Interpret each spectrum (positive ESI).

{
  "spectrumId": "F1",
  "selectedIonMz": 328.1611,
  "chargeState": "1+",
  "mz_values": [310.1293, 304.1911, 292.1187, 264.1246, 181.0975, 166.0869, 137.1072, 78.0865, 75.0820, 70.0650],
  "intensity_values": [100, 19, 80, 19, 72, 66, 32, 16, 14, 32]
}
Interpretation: By mass alone: 137.1072 C8H13N2+, 70.0650 C4H8N+. Observed at 8.5 min. Collision energy 30.

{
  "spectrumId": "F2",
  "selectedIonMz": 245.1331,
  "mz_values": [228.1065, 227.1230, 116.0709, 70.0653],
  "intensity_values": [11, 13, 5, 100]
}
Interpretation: Likely formula C10H17N3O4 ([M+H]+, ion C10H18N3O4+). The selected precursor is its M+1 isotope peak. The spectrum may be mixed. Observed at 8.6 min. Collision energy 30.

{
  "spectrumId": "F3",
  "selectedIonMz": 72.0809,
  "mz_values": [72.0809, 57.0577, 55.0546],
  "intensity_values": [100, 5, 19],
  "label": ["C4H10N+ precursor", "", "C4H7+"]
}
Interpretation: Composition C4H10N+; not identified further. Observed at 8.6 min. Collision energy 30.

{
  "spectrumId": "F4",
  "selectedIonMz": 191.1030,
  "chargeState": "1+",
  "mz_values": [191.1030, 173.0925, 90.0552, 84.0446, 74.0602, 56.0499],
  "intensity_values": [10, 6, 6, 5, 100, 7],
  "label": ["C7H15N2O4+ precursor", "C7H13N2O3+", "C3H8NO2+", "C4H6NO+", "C3H8NO+", "C3H6N+"]
}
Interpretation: [M+H]+ of C7H14N2O4; a weak lead is H-thr-ala-oh, CC(NC(=O)C(N)C(C)O)C(=O)O or something close to it. Class: Carboxylic acids and derivatives. Observed at 8.6 min. Collision energy 30.
Structure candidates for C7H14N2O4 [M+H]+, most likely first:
H-thr-ala-oh, CC(NC(=O)C(N)C(C)O)C(=O)O, p=0.65
other, p=0.35

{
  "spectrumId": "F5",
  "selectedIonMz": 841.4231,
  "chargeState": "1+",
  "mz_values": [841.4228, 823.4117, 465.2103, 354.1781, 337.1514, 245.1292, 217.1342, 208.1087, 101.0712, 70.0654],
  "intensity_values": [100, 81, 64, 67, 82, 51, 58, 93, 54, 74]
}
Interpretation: Losses from the precursor: H2O to 823.4117. By mass alone: 101.0712 C4H9N2O+, 70.0654 C4H8N+. Observed at 8.6 min. Collision energy 30.

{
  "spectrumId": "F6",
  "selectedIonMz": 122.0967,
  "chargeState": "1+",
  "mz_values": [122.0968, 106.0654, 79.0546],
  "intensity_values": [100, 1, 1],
  "label": ["C8H12N+ precursor", "C7H8N+", "C6H7+"]
}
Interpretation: Likely formula C8H11N ([M+H]+, ion C8H12N+). A better scan would help confirm this. Observed at 8.6 min. Collision energy 30.
Structure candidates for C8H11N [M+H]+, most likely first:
5-Ethyl-2-methylpyridine, CCc1ccc(C)nc1, p=0.37
2-Ethylaniline, CCc1ccccc1N, p=0.11
4-ethylaniline, CCc1ccc(N)cc1, p=0.07
other, p=0.45

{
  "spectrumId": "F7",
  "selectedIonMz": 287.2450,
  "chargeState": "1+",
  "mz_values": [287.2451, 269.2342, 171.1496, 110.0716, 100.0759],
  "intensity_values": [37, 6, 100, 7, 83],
  "label": ["C14H31N4O2+ precursor", "C14H29N4O+", "C9H19N2O+ (*CCCCNCCCNC(C)=O)", "C5H8N3+", "C5H10NO+ (*CCCNC(C)=O)"]
}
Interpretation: [M+H]+ of C14H30N4O2, probably N1,N12-Diacetylspermine, CC(=O)NCCCNCCCCNCCCNC(C)=O. Class: Carboximidic acids and derivatives. Observed at 8.6 min. Collision energy 30.
Structure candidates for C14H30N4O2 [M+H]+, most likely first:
N1,N12-Diacetylspermine, CC(=O)NCCCNCCCCNCCCNC(C)=O, p=0.72
other, p=0.28

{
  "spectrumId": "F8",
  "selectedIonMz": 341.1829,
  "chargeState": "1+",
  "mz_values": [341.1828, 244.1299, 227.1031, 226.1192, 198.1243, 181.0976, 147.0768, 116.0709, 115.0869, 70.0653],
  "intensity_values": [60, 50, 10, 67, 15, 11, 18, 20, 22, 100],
  "label": ["C15H25N4O5+ precursor", "C10H18N3O4+", "C10H15N2O4+", "C10H16N3O3+", "C9H16N3O2+", "C9H13N2O2+", "C5H11N2O3+", "C5H10NO2+", "C5H11N2O+", "C4H8N+"]
}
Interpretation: [M+H]+ of C15H24N4O5; probably Pro-Pro-Gln, NC(=O)CCC(NC(=O)C1CCCN1C(=O)C1CCCN1)C(=O)O or a near isomer. Class: Polypeptides. Observed at 8.6 min. Collision energy 30.
Structure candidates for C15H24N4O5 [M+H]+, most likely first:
Pro-Pro-Gln, NC(=O)CCC(NC(=O)C1CCCN1C(=O)C1CCCN1)C(=O)O, p=0.74
other, p=0.26

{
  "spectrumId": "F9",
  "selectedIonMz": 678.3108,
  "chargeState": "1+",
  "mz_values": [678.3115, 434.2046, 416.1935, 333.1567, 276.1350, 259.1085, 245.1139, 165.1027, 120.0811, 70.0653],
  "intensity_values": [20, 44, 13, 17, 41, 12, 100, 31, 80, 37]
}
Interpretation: By mass alone: 165.1027 C9H13N2O+, 120.0811 C8H10N+, 70.0653 C4H8N+. Observed at 8.7 min. Collision energy 30.

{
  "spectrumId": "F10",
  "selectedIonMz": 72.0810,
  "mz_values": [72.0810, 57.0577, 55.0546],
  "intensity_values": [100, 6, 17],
  "label": ["C4H10N+ precursor", "", "C4H7+"]
}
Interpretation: Likely formula C4H9N ([M+H]+, ion C4H10N+). Observed at 8.7 min. Collision energy 30.

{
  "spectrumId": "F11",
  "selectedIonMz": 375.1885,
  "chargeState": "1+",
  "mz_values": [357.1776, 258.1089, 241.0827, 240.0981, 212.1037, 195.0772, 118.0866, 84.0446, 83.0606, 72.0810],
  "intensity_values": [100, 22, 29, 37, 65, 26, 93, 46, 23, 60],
  "label": ["C15H25N4O6+", "C10H16N3O5+", "C10H13N2O5+", "C10H14N3O4+", "C9H14N3O3+", "C9H11N2O3+", "C5H12NO2+", "C4H6NO+", "C4H7N2+", "C4H10N+"]
}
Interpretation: [M+H]+ of C15H26N4O7; a weak lead is Gln-Glu-Val, CC(C)C(NC(=O)C(CCC(=O)O)NC(=O)C(N)CCC(N)=O)C(=O)O or something close to it. Observed at 8.7 min. Collision energy 30.
Structure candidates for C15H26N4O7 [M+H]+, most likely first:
Gln-Glu-Val, CC(C)C(NC(=O)C(CCC(=O)O)NC(=O)C(N)CCC(N)=O)C(=O)O, p=0.35
Glu-Gln-Val, CC(C)C(NC(=O)C(CCC(N)=O)NC(=O)C(N)CCC(=O)O)C(=O)O, p=0.09
other, p=0.56

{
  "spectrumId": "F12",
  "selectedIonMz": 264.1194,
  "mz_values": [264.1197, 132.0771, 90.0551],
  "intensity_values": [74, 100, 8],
  "label": ["C9H18N3O6+ precursor", "C4H10N3O2+", "C3H8NO2+"]
}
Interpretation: Tentative composition C9H18N3O6+. Class: Carboxylic acids and derivatives. Observed at 8.7 min. Collision energy 30.

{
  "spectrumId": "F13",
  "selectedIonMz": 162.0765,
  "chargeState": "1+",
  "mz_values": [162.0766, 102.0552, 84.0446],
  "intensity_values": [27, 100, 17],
  "label": ["C6H12NO4+ precursor", "C4H8NO2+", "C4H6NO+"]
}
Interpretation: Likely formula C6H11NO4 ([M+H]+, ion C6H12NO4+). Class: Carboxylic acids and derivatives. Observed at 8.7 min. Collision energy 30.

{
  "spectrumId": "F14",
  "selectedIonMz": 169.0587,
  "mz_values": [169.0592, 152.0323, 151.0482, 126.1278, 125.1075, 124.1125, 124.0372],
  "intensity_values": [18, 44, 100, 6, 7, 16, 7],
  "label": ["C5H10N2NaO3+ precursor", "C5H7NNaO3+", "C5H8N2NaO2+", "", "", "", "C4H7NNaO2+"]
}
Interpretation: [M+Na]+ of C5H10N2O3, probably Glutamine, NC(=O)CCC(N)C(=O)O. Class: Carboxylic acids and derivatives. Observed at 8.7 min. Collision energy 30.
Structure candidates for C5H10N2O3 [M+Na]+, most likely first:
Glutamine, NC(=O)CCC(N)C(=O)O, p=0.86
Isoglutamine, NC(=O)C(N)CCC(=O)O, p=0.03
other, p=0.11

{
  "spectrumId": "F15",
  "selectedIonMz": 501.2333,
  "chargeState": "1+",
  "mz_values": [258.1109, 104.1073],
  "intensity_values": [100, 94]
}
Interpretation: By mass alone: 104.1073 C5H14NO+. Candidate ion formulas, none certain: C23H34N4NaO7+, score 0.08. Observed at 8.7 min. Collision energy 30.

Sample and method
Organism: Homo sapiens
Mass spectrometer: Thermo Q Exactive Plus Orbitrap
Method: HILIC, positive mode
Material: jejunum lumen supernatant
Time: time point 13
Sample metadata: factor: Time point 13
Project: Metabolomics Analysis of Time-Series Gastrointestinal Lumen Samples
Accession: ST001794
